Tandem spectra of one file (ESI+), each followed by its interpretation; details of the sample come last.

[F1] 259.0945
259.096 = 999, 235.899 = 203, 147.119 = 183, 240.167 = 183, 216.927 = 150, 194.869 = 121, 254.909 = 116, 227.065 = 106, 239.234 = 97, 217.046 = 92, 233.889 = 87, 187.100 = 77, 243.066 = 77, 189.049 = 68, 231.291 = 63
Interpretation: The ion is C15H15O4+. This scan alone may not settle the call. It comes off at 701 s.

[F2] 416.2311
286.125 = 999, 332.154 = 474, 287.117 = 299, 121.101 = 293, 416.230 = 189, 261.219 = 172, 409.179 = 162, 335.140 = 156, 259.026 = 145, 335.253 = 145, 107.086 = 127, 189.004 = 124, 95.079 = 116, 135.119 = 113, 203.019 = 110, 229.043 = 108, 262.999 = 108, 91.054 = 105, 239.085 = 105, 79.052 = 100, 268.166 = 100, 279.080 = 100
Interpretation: By mass alone: 121.101 C9H13+, 107.086 C8H11+, 91.054 C7H7+. No confident formula. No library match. It comes off at 726 s.

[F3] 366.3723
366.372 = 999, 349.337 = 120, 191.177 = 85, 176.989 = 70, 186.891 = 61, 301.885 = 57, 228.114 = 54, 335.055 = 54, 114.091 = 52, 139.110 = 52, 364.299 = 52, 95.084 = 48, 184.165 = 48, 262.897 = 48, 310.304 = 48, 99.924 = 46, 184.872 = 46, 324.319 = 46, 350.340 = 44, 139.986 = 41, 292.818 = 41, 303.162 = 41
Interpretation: Tentative composition C24H48NO+. This scan alone may not settle the call. It comes off at 737 s.

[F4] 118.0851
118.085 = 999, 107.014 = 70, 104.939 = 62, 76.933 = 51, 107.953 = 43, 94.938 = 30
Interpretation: Tentative composition C5H12NO2+. It comes off at 755 s.

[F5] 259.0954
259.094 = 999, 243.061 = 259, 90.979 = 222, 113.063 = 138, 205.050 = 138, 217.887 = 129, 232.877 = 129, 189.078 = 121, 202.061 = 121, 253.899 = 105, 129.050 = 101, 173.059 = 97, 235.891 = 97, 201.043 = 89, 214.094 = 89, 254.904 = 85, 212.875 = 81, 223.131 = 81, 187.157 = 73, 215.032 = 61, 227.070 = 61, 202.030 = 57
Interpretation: Tentative composition C15H15O4+. It comes off at 760 s.

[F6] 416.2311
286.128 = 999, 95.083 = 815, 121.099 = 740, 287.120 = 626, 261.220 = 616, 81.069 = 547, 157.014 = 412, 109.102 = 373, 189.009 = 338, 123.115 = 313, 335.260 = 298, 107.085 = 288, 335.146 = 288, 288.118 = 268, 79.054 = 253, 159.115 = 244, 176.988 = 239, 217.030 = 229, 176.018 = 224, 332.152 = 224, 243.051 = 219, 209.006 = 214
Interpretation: By mass alone: 109.102 C8H13+, 107.085 C8H11+, 81.069 C6H9+, 79.054 C6H7+. No confident formula. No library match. It comes off at 725 s.

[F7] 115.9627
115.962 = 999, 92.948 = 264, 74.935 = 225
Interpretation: Reads as inorganic or metal-containing ion. This scan alone may not settle the call. It comes off at 736 s.

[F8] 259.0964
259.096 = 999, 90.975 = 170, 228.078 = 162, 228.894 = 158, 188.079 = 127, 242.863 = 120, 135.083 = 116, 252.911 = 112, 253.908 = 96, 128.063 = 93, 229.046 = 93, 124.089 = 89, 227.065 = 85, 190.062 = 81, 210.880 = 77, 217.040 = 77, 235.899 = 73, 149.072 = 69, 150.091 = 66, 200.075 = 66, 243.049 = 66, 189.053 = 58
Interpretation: Tentative composition C15H15O4+. This scan alone may not settle the call. It comes off at 762 s.

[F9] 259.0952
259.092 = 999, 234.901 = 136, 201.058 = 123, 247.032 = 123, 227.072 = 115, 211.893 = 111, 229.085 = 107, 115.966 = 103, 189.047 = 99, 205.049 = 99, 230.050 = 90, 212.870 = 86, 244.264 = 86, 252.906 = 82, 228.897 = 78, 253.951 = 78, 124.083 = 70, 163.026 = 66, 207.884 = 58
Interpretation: The ion is C15H15O4+. This scan alone may not settle the call. It comes off at 707 s.

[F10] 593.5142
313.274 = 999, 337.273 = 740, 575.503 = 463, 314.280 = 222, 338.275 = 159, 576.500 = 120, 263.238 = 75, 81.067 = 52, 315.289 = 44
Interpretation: Tentative composition C37H69O5+. It comes off at 759 s.
Peak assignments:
575.503 C37H67O4+ (loss of H2O)
337.273 C21H37O3+
315.289 C19H39O3+
313.274 C19H37O3+

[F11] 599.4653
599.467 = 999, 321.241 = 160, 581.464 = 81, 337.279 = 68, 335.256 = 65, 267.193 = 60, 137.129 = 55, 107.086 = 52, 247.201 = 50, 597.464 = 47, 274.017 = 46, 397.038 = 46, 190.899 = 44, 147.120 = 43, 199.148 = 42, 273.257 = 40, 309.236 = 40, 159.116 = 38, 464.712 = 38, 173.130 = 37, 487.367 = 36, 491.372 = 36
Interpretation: The ion is C38H63O5+. This scan alone may not settle the call. It comes off at 707 s.

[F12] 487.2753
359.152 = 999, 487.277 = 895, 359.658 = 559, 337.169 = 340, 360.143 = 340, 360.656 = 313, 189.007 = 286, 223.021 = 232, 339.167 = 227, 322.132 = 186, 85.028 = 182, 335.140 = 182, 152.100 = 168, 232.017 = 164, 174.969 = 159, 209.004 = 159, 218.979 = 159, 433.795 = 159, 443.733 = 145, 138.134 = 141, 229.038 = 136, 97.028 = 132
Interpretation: By mass alone: 85.028 C4H5O2+. No confident formula. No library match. It comes off at 759 s.

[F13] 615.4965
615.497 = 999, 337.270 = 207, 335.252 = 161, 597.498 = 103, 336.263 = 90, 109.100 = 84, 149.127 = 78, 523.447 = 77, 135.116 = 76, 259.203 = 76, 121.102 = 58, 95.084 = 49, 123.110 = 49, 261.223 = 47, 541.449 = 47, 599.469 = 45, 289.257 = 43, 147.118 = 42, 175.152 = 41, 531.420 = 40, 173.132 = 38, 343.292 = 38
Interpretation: Tentative composition C39H67O5+. It comes off at 703 s.

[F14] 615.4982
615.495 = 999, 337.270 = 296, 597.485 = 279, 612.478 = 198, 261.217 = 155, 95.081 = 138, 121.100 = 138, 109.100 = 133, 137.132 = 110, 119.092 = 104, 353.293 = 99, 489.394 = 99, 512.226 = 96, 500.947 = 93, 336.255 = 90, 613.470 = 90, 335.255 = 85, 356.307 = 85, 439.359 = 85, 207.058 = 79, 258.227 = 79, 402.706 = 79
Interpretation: Tentative composition C39H67O5+. It comes off at 704 s.

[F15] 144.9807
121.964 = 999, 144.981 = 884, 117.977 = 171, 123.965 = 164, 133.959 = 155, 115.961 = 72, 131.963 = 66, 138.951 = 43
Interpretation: Reads as inorganic or metal-containing ion. It comes off at 761 s.

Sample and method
Organism: Citrus sinensis
Acquired on: maXis 4G
Preparation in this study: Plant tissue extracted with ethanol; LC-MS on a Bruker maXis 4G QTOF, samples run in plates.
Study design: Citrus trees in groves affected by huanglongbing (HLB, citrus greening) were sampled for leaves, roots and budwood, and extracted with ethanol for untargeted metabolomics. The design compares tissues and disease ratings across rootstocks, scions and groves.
Material: Roots
Hlb disease rating: 2.5
Genotype: rootstock: Sour Orange
Strain: Parson Brown
Health: Survivor
Study: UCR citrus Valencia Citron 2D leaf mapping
